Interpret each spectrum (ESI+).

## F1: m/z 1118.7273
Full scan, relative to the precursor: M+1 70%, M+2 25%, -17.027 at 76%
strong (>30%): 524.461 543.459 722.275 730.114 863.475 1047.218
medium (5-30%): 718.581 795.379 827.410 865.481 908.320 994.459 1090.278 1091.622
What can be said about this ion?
Ion formula probably C60H96N9O11+. Another ion of the same compound would help confirm this. Much of the strong signal is not assigned to this ion. Eluted at 2532 s. Collision energy 35.

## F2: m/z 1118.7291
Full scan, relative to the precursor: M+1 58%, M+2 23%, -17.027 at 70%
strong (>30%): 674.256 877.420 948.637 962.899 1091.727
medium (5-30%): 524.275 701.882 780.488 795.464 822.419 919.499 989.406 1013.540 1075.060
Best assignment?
Ion formula probably C60H96N9O11+. Another ion of the same compound would help confirm this. Much of the strong signal is not assigned to this ion. Eluted at 2616 s. Collision energy 35.

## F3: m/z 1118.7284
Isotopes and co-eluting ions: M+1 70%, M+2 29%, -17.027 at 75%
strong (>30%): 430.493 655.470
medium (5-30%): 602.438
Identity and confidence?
Ion formula probably C60H96N9O11+. Another ion of the same compound would help confirm this. Confidence 0.76. Eluted at 2305 s. Collision energy 35.

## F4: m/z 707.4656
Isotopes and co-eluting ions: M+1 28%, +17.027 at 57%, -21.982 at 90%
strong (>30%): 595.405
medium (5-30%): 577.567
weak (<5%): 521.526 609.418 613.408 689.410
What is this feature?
Ion formula probably C40H68O8P+. This scan alone may not settle the call. Much of the strong signal is not assigned to this ion. Eluted at 2272 s. Collision energy 35.

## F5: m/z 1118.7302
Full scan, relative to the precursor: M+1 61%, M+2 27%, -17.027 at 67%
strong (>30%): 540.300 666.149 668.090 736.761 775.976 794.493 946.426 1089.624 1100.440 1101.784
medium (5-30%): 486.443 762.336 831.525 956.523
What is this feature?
Ion formula probably C60H96N9O11+. Another ion of the same compound would help confirm this. Much of the strong signal is not assigned to this ion. Eluted at 2442 s. Collision energy 35.

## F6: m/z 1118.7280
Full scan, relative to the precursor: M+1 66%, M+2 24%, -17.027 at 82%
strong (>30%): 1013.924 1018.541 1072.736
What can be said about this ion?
Ion formula probably C60H96N9O11+. Another ion of the same compound would help confirm this. Much of the strong signal is not assigned to this ion. Eluted at 2329 s. Collision energy 35.

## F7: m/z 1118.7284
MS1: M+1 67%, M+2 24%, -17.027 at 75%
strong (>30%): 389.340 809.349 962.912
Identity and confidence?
Ion formula probably C60H96N9O11+. Another ion of the same compound would help confirm this. Much of the strong signal is not assigned to this ion. Eluted at 2358 s. Collision energy 35.

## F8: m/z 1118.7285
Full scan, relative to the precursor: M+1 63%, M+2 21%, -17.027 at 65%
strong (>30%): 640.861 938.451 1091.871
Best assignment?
Ion formula probably C60H96N9O11+. Another ion of the same compound would help confirm this. Much of the strong signal is not assigned to this ion. Eluted at 2297 s. Collision energy 35.

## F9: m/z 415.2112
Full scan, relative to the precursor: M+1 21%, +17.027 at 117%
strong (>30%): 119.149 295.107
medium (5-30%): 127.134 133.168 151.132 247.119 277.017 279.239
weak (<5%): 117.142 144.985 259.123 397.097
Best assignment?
Ion formula probably C24H31O6+. Another ion of the same compound would help confirm this. Much of the strong signal is not assigned to this ion. Eluted at 2430 s. Collision energy 35.

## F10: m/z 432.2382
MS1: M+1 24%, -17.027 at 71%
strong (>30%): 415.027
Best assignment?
Ion formula probably C24H34NO6+. This scan alone may not settle the call. Much of the strong signal is not assigned to this ion. Eluted at 2431 s. Collision energy 35.

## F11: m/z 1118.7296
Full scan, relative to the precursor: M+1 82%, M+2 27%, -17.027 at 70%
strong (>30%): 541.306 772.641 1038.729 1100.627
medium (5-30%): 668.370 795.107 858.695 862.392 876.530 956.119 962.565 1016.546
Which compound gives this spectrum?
Ion formula probably C60H96N9O11+. Another ion of the same compound would help confirm this. Much of the strong signal is not assigned to this ion. Eluted at 2311 s. Collision energy 35.

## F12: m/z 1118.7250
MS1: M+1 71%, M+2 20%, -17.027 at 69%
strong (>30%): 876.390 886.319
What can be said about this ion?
Ion formula probably C60H96N9O11+. Another ion of the same compound would help confirm this. Much of the strong signal is not assigned to this ion. Eluted at 2400 s. Collision energy 35.

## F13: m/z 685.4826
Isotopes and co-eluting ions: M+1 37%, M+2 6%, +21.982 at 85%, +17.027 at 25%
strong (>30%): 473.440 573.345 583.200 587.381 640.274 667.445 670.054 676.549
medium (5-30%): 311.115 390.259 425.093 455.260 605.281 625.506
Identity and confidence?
Ion formula probably C38H70O8P+. This scan alone may not settle the call. Much of the strong signal is not assigned to this ion. Eluted at 2657 s. Collision energy 35.

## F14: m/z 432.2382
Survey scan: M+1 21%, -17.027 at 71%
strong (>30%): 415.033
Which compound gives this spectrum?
Ion formula probably C24H34NO6+. This scan alone may not settle the call. Much of the strong signal is not assigned to this ion. Eluted at 2428 s. Collision energy 35.

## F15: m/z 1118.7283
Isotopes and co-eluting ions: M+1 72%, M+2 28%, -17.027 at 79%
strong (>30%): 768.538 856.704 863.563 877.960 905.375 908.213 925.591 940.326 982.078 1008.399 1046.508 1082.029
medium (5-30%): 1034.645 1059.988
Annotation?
Ion formula probably C60H96N9O11+. Another ion of the same compound would help confirm this. Much of the strong signal is not assigned to this ion. Eluted at 2365 s. Collision energy 35.

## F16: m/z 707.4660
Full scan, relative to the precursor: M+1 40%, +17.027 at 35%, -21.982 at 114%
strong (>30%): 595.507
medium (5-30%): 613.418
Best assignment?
Ion formula probably C38H69NaO8P+. Another ion of the same compound would help confirm this. Much of the strong signal is not assigned to this ion. Eluted at 2515 s. Collision energy 35.

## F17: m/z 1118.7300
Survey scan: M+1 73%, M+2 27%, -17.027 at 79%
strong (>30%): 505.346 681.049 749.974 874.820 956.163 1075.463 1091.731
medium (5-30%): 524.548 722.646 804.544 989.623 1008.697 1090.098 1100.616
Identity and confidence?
Ion formula probably C60H96N9O11+. Another ion of the same compound would help confirm this. Much of the strong signal is not assigned to this ion. Eluted at 2595 s. Collision energy 35.

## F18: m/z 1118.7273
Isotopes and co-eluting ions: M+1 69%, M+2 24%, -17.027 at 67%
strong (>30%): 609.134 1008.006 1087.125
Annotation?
Ion formula probably C60H96N9O11+. Another ion of the same compound would help confirm this. Much of the strong signal is not assigned to this ion. Eluted at 2277 s. Collision energy 35.

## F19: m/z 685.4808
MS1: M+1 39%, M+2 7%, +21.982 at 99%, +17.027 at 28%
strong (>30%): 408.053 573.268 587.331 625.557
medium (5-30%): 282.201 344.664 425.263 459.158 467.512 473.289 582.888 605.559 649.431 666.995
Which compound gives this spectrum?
Ion formula probably C38H70O8P+. This scan alone may not settle the call. Much of the strong signal is not assigned to this ion. Eluted at 2561 s. Collision energy 35.

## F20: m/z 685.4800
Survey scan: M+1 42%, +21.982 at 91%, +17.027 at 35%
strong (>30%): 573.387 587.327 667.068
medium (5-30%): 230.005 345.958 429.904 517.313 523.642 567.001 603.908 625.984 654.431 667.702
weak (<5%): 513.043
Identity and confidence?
Ion formula probably C38H70O8P+. This scan alone may not settle the call. Much of the strong signal is not assigned to this ion. Eluted at 2268 s. Collision energy 35.

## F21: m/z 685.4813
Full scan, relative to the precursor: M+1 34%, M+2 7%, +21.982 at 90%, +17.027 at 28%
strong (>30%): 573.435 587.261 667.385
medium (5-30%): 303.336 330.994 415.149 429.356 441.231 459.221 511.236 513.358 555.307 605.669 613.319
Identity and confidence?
Ion formula probably C38H70O8P+. This scan alone may not settle the call. Much of the strong signal is not assigned to this ion. Eluted at 2530 s. Collision energy 35.

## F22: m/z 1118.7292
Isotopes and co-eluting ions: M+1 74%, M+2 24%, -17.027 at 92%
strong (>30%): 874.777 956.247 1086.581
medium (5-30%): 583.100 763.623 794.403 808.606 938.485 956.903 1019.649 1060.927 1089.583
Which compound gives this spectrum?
Ion formula probably C60H96N9O11+. Another ion of the same compound would help confirm this. Much of the strong signal is not assigned to this ion. Eluted at 2420 s. Collision energy 35.

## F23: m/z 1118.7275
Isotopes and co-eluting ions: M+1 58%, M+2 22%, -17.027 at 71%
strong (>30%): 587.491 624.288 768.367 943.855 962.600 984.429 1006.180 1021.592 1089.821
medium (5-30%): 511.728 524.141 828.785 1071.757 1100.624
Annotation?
Ion formula probably C60H96N9O11+. Another ion of the same compound would help confirm this. Much of the strong signal is not assigned to this ion. Eluted at 2574 s. Collision energy 35.

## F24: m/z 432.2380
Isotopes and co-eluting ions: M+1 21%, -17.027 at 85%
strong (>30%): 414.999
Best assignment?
Ion formula probably C24H34NO6+. This scan alone may not settle the call. Much of the strong signal is not assigned to this ion. Eluted at 2430 s. Collision energy 35.

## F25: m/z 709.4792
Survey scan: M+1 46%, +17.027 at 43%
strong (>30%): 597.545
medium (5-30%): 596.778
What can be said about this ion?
Ion formula probably C40H70O8P+. This scan alone may not settle the call. Much of the strong signal is not assigned to this ion. Eluted at 2315 s. Collision energy 35.

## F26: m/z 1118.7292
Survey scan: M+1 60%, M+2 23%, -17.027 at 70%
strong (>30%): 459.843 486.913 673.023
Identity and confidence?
Ion formula probably C60H96N9O11+. Another ion of the same compound would help confirm this. Much of the strong signal is not assigned to this ion. Eluted at 2384 s. Collision energy 35.

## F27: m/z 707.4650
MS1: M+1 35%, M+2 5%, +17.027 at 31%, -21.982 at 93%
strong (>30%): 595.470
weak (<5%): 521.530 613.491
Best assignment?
Ion formula probably C38H69NaO8P+. Another ion of the same compound would help confirm this. Eluted at 2460 s. Collision energy 35.

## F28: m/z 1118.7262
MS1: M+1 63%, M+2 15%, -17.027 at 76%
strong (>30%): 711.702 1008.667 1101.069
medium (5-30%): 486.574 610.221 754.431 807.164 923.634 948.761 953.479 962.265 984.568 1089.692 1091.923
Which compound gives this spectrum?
Ion formula probably C60H96N9O11+. Another ion of the same compound would help confirm this. Much of the strong signal is not assigned to this ion. Eluted at 2480 s. Collision energy 35.

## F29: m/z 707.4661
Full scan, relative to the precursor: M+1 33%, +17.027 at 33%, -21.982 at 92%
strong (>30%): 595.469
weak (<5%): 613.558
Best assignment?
Tentatively the lipid PA 35:3 (C38H69O8P, [M+Na]+). Another ion of the same compound would help confirm this. Confidence 0.57. Eluted at 2544 s. Collision energy 35.

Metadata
Study organism: Brassica oleracea var. capitata
MS platform: LTQ-FT (Thermo Fisher Scientific)
Sample metadata: cultivar: Hatukoi; organism: Brassica oleracea var. capitata; tissue: leaf
Project: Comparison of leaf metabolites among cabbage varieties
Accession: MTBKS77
